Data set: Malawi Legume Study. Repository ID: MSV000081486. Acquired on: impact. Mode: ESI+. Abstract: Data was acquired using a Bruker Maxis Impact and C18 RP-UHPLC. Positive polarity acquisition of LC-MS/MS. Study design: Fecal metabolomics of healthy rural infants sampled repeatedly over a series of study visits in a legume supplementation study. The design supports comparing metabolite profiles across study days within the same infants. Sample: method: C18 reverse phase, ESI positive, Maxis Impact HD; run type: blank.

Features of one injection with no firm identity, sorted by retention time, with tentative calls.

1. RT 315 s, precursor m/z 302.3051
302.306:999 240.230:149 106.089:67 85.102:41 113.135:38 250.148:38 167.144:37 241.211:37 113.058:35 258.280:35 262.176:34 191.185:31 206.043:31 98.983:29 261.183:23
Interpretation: Composition C18H40NO2+; not identified further.

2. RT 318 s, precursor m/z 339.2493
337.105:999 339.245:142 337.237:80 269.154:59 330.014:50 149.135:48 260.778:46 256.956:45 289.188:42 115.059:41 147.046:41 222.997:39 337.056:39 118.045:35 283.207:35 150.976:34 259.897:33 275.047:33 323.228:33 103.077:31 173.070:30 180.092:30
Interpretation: Tentative composition C18H36NaO4+. This scan alone may not settle the call. Some main peaks are unassigned, so the spectrum may be mixed.

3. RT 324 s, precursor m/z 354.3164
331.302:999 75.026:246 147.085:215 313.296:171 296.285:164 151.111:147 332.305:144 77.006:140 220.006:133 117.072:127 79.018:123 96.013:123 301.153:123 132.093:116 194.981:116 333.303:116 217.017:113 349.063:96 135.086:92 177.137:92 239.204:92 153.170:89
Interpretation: By mass alone: 79.018 C5H3O+. Formula: undetermined. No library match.

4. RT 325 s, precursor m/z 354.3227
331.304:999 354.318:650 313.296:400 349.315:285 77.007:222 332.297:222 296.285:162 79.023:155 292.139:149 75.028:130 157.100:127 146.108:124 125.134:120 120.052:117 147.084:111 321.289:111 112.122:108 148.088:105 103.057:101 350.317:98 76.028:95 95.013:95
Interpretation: By mass alone: 125.134 C9H17+, 95.013 C5H3O2+. Formula: undetermined. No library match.

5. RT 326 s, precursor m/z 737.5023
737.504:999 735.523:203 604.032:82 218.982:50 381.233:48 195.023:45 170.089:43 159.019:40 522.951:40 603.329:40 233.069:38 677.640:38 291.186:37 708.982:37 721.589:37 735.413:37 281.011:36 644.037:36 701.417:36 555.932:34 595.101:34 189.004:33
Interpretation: Composition C36H74NaO13+; not identified further. Another ion of the same compound would help confirm this.

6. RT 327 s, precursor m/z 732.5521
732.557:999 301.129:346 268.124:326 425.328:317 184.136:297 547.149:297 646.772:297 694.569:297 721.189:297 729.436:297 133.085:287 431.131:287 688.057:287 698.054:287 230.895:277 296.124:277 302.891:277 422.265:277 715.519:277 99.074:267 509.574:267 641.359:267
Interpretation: Tentative composition C40H79NO8P+. This scan alone may not settle the call.

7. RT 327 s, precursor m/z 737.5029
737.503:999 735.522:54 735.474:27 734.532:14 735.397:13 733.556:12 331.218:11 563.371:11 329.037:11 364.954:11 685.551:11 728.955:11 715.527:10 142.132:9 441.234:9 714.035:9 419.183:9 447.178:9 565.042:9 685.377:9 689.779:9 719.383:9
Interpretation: Tentative composition C36H74NaO13+. Another ion of the same compound would help confirm this.

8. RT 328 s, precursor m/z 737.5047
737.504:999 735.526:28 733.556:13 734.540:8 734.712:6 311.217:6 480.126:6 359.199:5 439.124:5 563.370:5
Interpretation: Tentative composition C36H74NaO13+. Another ion of the same compound would help confirm this.

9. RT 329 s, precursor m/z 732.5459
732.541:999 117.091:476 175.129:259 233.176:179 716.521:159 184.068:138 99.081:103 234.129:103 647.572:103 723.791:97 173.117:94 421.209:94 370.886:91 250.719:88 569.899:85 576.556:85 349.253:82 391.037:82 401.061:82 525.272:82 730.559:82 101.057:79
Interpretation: Tentative composition C36H78NO13+.

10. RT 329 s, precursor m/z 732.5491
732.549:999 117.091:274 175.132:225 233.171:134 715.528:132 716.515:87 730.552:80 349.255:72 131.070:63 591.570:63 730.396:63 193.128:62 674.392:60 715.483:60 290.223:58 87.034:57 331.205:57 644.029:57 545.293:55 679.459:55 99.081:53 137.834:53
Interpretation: Tentative composition C36H78NO13+.

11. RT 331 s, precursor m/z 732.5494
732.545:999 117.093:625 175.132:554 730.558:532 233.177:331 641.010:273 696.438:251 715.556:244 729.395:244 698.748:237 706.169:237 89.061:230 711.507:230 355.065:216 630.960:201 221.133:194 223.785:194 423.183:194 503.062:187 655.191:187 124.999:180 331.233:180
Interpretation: By mass alone: 89.061 C4H9O2+. Often a marker: 89.061 (polyethylene glycol unit); isomers are possible. Formula: undetermined. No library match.

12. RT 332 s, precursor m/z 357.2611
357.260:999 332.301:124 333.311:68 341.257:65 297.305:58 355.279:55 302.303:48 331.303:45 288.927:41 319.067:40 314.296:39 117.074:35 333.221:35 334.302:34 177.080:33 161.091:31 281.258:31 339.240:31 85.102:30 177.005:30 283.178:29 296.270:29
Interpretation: By mass alone: 85.102 C6H13+. Formula: undetermined. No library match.

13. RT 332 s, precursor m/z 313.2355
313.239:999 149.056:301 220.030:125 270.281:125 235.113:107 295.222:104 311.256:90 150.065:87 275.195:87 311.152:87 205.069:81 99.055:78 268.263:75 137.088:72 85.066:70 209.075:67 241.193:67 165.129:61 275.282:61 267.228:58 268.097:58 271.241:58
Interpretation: Tentative composition C18H33O4+. This scan alone may not settle the call.

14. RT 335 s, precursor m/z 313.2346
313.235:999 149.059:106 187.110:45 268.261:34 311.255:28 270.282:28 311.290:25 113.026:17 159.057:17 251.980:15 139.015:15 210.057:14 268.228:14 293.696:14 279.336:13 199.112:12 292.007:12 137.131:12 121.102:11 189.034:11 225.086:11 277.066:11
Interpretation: Formula: undetermined. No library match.

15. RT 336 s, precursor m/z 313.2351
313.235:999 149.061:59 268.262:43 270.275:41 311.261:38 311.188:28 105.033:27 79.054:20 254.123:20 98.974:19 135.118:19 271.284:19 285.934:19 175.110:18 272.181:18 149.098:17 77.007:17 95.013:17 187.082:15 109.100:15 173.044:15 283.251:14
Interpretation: By mass alone: 95.013 C5H3O2+, 79.054 C6H7+. Formula: undetermined. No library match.

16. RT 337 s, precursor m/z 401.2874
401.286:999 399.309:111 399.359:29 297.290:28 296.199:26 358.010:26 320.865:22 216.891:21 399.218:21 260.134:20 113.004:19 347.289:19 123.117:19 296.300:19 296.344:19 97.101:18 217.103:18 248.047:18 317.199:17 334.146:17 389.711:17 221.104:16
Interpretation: By mass alone: 123.117 C9H15+, 97.101 C7H13+. Formula: undetermined. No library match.

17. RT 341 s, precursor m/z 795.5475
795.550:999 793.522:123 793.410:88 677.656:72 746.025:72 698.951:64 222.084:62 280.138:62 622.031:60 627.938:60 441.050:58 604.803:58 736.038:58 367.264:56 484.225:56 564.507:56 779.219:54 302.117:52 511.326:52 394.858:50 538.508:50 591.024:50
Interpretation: Tentative composition C39H80NaO14+. Another ion of the same compound would help confirm this.

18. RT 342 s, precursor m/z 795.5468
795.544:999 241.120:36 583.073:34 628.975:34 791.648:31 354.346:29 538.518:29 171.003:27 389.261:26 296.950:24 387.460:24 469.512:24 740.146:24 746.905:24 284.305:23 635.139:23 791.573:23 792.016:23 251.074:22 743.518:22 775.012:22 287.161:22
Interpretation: Tentative composition C39H80NaO14+. Another ion of the same compound would help confirm this.

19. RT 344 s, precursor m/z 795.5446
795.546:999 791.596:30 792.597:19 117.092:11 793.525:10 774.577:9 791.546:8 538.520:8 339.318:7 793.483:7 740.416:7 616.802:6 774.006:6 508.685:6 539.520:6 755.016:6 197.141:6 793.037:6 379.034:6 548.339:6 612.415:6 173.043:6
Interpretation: Composition C39H80NaO14+; not identified further. Another ion of the same compound would help confirm this.

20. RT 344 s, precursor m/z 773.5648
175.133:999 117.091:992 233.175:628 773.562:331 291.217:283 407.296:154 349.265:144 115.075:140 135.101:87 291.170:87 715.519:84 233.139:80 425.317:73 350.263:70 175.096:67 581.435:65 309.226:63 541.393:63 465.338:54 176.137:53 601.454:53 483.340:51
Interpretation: Tentatively CC(O)COC(C)COC(C)COC(C)COC(C)COC(C)COC(C)COC(C)COC(C)COC(C)COC(C)COC(C)COC(C)CO (C39H80O14, [M+H]+). Likely class: Organooxygen compounds. Confidence 0.65.
Chance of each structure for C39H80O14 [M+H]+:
  CC(O)COC(C)COC(C)COC(C)COC(C)COC(C)COC(C)COC(C)COC(C)COC(C)COC(C)COC(C)COC(C)CO 65%
  not listed 35%
Peak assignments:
  115.075 = C6H11O2+
  117.091 = C6H13O2+
  135.101 = C6H15O3+
  175.096 = C8H15O4+
  175.133 = C9H19O3+
  233.139 = C11H21O5+
  233.175 = C12H25O4+
  291.217 = C15H31O5+
  309.226 = C15H33O6+
  407.296 = C28H39O2+
  541.393 = C27H57O10+
  715.519 = C36H75O13+ (loss of C3H6O)
  773.562 = precursor

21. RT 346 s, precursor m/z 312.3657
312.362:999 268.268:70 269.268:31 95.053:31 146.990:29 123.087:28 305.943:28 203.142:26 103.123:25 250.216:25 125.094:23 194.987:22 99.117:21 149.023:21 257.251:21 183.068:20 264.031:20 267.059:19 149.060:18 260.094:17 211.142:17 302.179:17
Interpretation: By mass alone: 103.123 C5H15N2+, 99.117 C7H15+. Formula: undetermined. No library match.

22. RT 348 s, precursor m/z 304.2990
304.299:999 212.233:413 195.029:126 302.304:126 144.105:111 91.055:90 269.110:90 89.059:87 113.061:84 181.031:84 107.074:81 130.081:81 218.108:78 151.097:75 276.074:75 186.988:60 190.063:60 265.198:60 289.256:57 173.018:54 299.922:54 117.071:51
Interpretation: Tentative composition C21H38N+.
